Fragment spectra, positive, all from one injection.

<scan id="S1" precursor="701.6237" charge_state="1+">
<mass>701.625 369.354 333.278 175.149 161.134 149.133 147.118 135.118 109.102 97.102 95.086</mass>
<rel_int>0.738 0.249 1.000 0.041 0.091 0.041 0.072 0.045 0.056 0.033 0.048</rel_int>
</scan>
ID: A weak lead: CE 20:1, C47H82O2, [M+Na]+. RT 29.7 min.
Peak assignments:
701.625: C47H82NaO2+ precursor
369.354: C27H45+
333.278: C20H38NaO2+
175.149: C13H19+
161.134: C12H17+
149.133: C11H17+
147.118: C11H15+
135.118: C10H15+
109.102: C8H13+
95.086: C7H11+

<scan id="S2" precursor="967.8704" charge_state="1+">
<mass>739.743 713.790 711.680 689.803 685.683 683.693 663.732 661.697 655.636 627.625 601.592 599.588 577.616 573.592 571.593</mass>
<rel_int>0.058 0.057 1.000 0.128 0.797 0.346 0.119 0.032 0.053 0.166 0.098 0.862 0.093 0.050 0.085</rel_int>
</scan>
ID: Composition C61H116NaO6+; not identified further. This ion alone may not settle the call. RT 30.1 min.

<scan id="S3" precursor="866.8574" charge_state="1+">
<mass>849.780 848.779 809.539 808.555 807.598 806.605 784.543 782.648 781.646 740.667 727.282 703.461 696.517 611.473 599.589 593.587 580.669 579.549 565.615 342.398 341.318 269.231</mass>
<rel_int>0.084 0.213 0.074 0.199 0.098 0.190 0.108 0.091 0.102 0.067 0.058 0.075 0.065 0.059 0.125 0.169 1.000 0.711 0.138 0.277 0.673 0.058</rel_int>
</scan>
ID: Ion formula probably C55H112NO5+. RT 30.0 min.

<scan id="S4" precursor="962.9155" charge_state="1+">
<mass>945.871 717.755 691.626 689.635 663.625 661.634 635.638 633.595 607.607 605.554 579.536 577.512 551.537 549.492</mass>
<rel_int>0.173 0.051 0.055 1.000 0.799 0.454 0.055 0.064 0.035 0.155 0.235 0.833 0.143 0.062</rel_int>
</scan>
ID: Composition C61H120NO6+; not identified further. A better scan would help confirm this. RT 30.0 min.

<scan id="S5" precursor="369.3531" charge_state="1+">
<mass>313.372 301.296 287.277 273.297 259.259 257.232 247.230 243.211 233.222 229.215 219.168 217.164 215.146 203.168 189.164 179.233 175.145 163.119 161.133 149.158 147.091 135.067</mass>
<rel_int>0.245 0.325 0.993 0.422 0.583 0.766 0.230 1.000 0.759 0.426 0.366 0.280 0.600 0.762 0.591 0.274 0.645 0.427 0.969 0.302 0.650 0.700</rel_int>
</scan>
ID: Composition C27H45+; not identified further. A better scan would help confirm this. Much of the strong signal is not assigned to this ion. RT 29.9 min.

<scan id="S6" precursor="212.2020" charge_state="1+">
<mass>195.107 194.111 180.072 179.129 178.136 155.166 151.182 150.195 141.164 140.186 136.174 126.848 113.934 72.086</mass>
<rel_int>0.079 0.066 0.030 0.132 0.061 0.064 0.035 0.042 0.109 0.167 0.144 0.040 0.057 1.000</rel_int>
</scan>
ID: Ion formula probably C13H26NO+. Much of the strong signal is not assigned to this ion. RT 30.1 min.

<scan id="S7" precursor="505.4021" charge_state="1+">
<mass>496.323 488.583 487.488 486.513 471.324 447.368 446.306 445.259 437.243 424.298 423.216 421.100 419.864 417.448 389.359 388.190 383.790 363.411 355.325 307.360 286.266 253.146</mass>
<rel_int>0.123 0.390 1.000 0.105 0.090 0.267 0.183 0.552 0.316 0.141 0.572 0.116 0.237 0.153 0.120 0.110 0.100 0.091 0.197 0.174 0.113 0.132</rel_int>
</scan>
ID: Ion formula probably C30H53N2O4+. A better scan would help confirm this. Much of the strong signal is not assigned to this ion. RT 30.2 min.

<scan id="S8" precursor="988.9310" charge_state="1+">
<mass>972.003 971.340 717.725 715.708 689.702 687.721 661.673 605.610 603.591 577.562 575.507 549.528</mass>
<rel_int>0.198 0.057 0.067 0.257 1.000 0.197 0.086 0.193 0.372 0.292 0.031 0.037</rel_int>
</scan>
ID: Ion formula probably C63H122NO6+. RT 30.0 min.

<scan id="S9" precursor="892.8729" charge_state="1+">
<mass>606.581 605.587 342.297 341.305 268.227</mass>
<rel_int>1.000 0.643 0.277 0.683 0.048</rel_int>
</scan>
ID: Ion formula probably C57H114NO5+. A better scan would help confirm this. RT 29.9 min.

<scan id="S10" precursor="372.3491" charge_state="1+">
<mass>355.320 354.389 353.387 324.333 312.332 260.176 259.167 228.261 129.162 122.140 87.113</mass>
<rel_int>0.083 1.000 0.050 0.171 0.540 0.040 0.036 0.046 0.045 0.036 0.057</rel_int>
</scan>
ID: Ion formula probably C22H46NO3+. Much of the strong signal is not assigned to this ion. RT 30.3 min.

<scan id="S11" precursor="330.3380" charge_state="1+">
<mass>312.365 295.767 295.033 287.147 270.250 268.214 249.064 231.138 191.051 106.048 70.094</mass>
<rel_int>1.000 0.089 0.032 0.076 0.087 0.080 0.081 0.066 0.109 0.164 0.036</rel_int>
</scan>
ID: Ion formula probably C20H44NO2+. Much of the strong signal is not assigned to this ion. RT 30.4 min.

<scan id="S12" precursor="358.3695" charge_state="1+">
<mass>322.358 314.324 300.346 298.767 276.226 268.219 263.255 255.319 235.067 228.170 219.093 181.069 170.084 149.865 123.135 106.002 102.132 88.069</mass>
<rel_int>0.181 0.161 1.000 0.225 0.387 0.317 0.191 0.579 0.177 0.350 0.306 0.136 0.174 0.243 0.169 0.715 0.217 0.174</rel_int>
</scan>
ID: Ion formula probably C22H48NO2+. A better scan would help confirm this. RT 30.3 min.

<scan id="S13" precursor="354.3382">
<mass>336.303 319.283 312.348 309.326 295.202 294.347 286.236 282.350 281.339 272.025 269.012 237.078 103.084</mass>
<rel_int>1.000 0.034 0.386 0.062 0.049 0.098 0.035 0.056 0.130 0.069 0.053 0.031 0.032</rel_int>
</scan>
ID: Ion formula probably C22H44NO2+. RT 29.9 min.

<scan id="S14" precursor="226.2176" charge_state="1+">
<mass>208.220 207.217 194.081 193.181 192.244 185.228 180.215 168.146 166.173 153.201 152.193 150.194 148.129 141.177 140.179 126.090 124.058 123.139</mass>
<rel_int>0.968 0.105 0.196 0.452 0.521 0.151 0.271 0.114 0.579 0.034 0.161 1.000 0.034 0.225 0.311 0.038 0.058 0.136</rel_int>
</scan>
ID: Ion formula probably C14H28NO+. A better scan would help confirm this. Much of the strong signal is not assigned to this ion. RT 29.8 min.

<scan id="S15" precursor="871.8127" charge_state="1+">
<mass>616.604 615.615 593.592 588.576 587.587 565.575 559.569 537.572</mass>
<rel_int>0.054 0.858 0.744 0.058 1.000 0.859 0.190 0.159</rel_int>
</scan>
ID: Ion formula probably C55H108NaO5+. This ion alone may not settle the call. RT 30.0 min.

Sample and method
Organism: Homo sapiens
Mass spectrometer: LTQ Orbitrap Velos
This injection: material: cells; treatment: viral protein orf7a plasmid; strain: HEK293T; time: 48 h
Project: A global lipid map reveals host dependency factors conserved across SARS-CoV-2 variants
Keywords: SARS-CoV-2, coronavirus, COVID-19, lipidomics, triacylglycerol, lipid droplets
